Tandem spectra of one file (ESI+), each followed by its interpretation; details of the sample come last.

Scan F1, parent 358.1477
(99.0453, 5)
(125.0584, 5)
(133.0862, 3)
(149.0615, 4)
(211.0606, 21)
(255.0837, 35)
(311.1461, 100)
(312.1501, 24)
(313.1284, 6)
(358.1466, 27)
Tentative formulas, best first: C20H24NO3S+ 0.11. Eluted at 3.2 min.

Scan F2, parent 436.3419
(76.0311, 3)
(87.0454, 5)
(89.0604, 3)
(149.0233, 100) (C8H5O3+)
(150.0280, 7)
(167.0339, 27) (C8H7O4+)
(181.0104, 4)
C26H46NO4+; most likely C26H42O4 as [M+NH4]+. No structure assigned. Class: Benzene and substituted derivatives. (p = 0.83). Eluted at 3.3 min.
Candidates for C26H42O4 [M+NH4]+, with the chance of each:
- Dinonyl phthalate, CCCCCCCCCOC(=O)c1ccccc1C(=O)OCCCCCCCCC: 10%
- dinonan-2-yl benzene-1,3-dicarboxylate, CCCCCCCC(C)OC(=O)c1cccc(C(=O)OC(C)CCCCCCC)c1: 3%
- Di(2,6-dimethyl-4-heptyl) phthalate, CC(C)CC(CC(C)C)OC(=O)c1ccccc1C(=O)OC(CC(C)C)CC(C)C: 3%
- other: 84%

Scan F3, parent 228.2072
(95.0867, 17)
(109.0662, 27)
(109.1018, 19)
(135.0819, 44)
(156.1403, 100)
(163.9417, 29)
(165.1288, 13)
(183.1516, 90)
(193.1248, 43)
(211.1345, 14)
Ion formula probably C12H26N3O+. This scan alone may not settle the call. Eluted at 3.3 min.

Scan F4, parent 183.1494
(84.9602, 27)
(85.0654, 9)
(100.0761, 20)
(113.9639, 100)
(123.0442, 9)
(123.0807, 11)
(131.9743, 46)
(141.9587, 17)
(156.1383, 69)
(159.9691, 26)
Ion formula probably C10H19N2O+. This scan alone may not settle the call. Much of the strong signal is not assigned to this ion. Eluted at 3.3 min.

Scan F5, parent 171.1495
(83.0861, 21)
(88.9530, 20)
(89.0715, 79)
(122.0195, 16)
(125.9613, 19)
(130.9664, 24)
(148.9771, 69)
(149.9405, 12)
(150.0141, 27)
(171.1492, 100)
Ion formula probably C9H19N2O+. Eluted at 3.3 min.

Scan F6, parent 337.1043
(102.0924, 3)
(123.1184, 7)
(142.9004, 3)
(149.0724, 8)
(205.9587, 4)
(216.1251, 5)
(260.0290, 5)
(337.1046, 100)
Ion formula C18H18NaO5+; adduct and structure open. Another ion of the same compound would help confirm this. Eluted at 3.4 min.

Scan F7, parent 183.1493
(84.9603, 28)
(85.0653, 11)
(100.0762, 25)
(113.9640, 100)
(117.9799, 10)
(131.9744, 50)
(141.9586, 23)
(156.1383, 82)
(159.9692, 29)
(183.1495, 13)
Ion formula probably C10H19N2O+. This scan alone may not settle the call. Much of the strong signal is not assigned to this ion. Eluted at 3.2 min.

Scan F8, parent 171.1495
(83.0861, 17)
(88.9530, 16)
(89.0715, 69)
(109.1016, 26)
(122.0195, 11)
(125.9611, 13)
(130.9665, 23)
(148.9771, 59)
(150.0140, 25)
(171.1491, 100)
Ion formula probably C9H19N2O+. Eluted at 3.2 min.

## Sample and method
Listed for the study as a whole: Homo sapiens, environmental samples
Acquired on: Orbitrap (Q-Exactive)
Study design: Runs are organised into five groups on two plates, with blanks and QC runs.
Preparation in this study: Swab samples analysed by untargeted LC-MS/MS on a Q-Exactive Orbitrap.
Material: swab
